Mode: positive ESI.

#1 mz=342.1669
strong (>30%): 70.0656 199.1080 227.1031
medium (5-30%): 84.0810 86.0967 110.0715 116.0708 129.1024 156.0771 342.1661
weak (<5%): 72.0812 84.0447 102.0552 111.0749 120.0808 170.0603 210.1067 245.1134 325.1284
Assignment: [M+H]+ of C15H23N3O6; probably Pro-Glu-Pro, O=C(O)CCC(NC(=O)C1CCCN1)C(=O)N1CCCC1C(=O)O or a near isomer. Class: Polypeptides. Elutes at 0.4 min.
Fragment ions: 342.1661 C15H24N3O6+ (precursor) | 227.1031 C10H15N2O4+ | 199.1080 C9H15N2O3+ | 156.0771 C6H10N3O2+ | 116.0708 C5H10NO2+ | 110.0715 C5H8N3+ | 86.0967 C5H12N+ | 84.0810 C5H10N+ | 84.0447 C4H6NO+ | 72.0812 C4H10N+ | 70.0656 C4H8N+
Ranked candidates for C15H23N3O6 [M+H]+: Pro-Glu-Pro, O=C(O)CCC(NC(=O)C1CCCN1)C(=O)N1CCCC1C(=O)O 0.73 | other 0.27

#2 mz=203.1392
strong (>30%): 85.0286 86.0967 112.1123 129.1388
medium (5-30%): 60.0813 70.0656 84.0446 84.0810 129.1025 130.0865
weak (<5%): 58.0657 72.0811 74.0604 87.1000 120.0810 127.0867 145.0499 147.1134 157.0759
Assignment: C9H19N2O3+; most likely C9H18N2O3 as [M+H]+. No structure assigned. Class: Carboxylic acids and derivatives. Elutes at 0.4 min.
Fragment ions: 130.0865 C6H12NO2+ | 129.1388 C7H17N2+ | 120.0810 C8H10N+ | 112.1123 C7H14N+ | 86.0967 C5H12N+ | 85.0286 C4H5O2+ | 84.0810 C5H10N+ | 84.0446 C4H6NO+ | 70.0656 C4H8N+ | 60.0813 C3H10N+

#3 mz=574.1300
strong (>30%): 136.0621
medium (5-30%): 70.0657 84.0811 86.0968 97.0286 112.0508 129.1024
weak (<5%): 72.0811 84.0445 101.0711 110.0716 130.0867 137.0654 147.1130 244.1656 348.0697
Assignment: C19H25N7O12P+; most likely C19H24N7O12P as [M+H]+. No structure assigned. Elutes at 0.5 min.
Fragment ions: 136.0621 C5H6N5+ | 112.0508 C4H6N3O+ | 97.0286 C5H5O2+ | 86.0968 C5H12N+ | 84.0811 C5H10N+ | 72.0811 C4H10N+ | 70.0657 C4H8N+
Ranked candidates for C19H24N7O12P [M+H]+: Nc1ncnc2c1ncn2C1OC(CO)C(OP(=O)(O)OCC2OC(n3ccc(=O)[nH]c3=O)C(O)C2O)C1O 0.25 | Uridylyladenosine, Nc1ncnc2c1ncn2C1OC(COP(=O)(O)OC2C(CO)OC(n3ccc(=O)[nH]c3=O)C2O)C(O)C1O 0.17 | other 0.58

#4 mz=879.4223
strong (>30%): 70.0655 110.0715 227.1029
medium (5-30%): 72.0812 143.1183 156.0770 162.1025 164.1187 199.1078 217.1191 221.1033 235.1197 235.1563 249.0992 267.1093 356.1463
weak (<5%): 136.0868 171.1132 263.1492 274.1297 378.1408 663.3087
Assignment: C38H59N10O14+; most likely C38H58N10O14 as [M+H]+. No structure assigned. Class: Polypeptides. Elutes at 0.5 min.
Fragment ions: 267.1093 C11H15N4O4+ | 249.0992 C11H13N4O3+ | 235.1563 C12H19N4O+ | 235.1197 C11H15N4O2+ | 227.1029 C10H15N2O4+ | 199.1078 C9H15N2O3+ | 164.1187 C9H14N3+ | 162.1025 C9H12N3+ | 156.0770 C6H10N3O2+ | 143.1183 C7H15N2O+ | 110.0715 C5H8N3+ | 72.0812 C4H10N+ | 70.0655 C4H8N+
Ranked candidates for C38H58N10O14 [M+H]+: CC(NC(=O)C(N)C(C)C)C(=O)N1CCCC1C(=O)NC(CCC(=O)O)C(=O)NC(CCC(=O)O)C(=O)NC(Cc1cnc[nH]1)C(=O)N1CCCC1C(=O)NC(C(=O)O)C(C)O 0.22 | other 0.78

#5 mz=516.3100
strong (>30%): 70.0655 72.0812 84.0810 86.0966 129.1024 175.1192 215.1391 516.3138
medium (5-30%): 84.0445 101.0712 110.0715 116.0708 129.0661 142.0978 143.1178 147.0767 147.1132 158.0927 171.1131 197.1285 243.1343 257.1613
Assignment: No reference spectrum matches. Formula: undetermined. Low-mass fragments fit 171.1131 C8H15N2O2+, 158.0927 C6H12N3O2+, 147.1132 C6H15N2O2+, 147.0767 C5H11N2O3+, 143.1178 C7H15N2O+, 142.0978 C6H12N3O+, 129.0661 C5H9N2O2+, 116.0708 C5H10NO2+, 110.0715 C5H8N3+, 101.0712 C4H9N2O+, 86.0966 C5H12N+, 84.0810 C5H10N+, 84.0445 C4H6NO+, 72.0812 C4H10N+, 70.0655 C4H8N+. Possible markers: 110.0715 (histidine immonium), 86.0966 (leucine or isoleucine immonium), 84.0810 (lysine or pipecolate immonium). Elutes at 0.5 min.

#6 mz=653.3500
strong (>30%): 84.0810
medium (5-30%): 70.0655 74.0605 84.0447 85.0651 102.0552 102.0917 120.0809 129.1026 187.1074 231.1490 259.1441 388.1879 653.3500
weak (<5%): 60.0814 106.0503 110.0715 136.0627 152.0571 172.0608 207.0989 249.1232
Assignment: Tentative composition C30H49N6O10+. Elutes at 0.5 min.
Fragment ions: 653.3500 C30H49N6O10+ (precursor) | 388.1879 C20H26N3O5+ | 259.1441 C15H19N2O2+ | 231.1490 C14H19N2O+ | 187.1074 C8H15N2O3+ | 120.0809 C8H10N+ | 102.0917 C5H12NO+ | 102.0552 C4H8NO2+ | 85.0651 C5H9O+ | 84.0810 C5H10N+ | 84.0447 C4H6NO+ | 74.0605 C3H8NO+ | 70.0655 C4H8N+

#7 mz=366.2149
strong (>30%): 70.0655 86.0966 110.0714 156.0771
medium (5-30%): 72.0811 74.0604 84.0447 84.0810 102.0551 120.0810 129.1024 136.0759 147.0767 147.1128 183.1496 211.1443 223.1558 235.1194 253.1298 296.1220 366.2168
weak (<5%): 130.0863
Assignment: C17H28N5O4+; most likely C17H27N5O4 as [M+H]+. No structure assigned. This scan alone may not settle the call. Elutes at 0.5 min.
Fragment ions: 366.2168 C17H28N5O4+ (precursor) | 253.1298 C11H17N4O3+ | 235.1194 C11H15N4O2+ | 223.1558 C11H19N4O+ | 211.1443 C11H19N2O2+ | 183.1496 C10H19N2O+ | 156.0771 C6H10N3O2+ | 147.1128 C6H15N2O2+ | 147.0767 C5H11N2O3+ | 136.0759 C8H10NO+ | 130.0863 C6H12NO2+ | 120.0810 C8H10N+ | 110.0714 C5H8N3+ | 102.0551 C4H8NO2+ | 86.0966 C5H12N+ | 84.0810 C5H10N+ | 84.0447 C4H6NO+ | 74.0604 C3H8NO+ | 72.0811 C4H10N+ | 70.0655 C4H8N+

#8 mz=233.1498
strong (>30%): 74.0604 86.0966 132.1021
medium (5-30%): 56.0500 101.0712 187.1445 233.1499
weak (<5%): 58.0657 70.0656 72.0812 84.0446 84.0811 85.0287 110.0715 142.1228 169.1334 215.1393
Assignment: C10H21N2O4+; most likely C10H20N2O4 as [M+H]+. No structure assigned. Class: Carboxylic acids and derivatives. Elutes at 0.5 min.
Fragment ions: 233.1499 C10H21N2O4+ (precursor) | 215.1393 C10H19N2O3+ | 187.1445 C9H19N2O2+ | 132.1021 C6H14NO2+ | 101.0712 C4H9N2O+ | 86.0966 C5H12N+ | 84.0446 C4H6NO+ | 74.0604 C3H8NO+ | 56.0500 C3H6N+
Ranked candidates for C10H20N2O4 [M+H]+: Threonylleucine, CC(C)CC(NC(=O)C(N)C(C)O)C(=O)O 0.30 | Thr-Ile, CCC(C)C(NC(=O)C(N)C(C)O)C(=O)O 0.10 | other 0.60

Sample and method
Organism: Mus musculus
MS platform: Q Exactive
Extract: methanol-water (1:1)
Method: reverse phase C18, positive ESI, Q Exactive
Material: colon
Title: ABX 3D Mouse Plates 1-16
Tags: 3DMouse
MassIVE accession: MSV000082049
